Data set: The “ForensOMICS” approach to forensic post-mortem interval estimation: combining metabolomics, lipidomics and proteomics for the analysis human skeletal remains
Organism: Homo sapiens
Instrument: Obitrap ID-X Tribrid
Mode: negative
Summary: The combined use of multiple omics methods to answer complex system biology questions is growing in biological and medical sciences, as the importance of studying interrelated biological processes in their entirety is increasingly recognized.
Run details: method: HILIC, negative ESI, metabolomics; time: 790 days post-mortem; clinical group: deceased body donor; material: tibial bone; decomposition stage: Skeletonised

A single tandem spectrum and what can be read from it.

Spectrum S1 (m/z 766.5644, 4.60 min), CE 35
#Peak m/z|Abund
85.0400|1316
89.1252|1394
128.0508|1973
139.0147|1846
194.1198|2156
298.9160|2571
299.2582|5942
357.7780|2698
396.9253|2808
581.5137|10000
No confident formula. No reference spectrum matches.
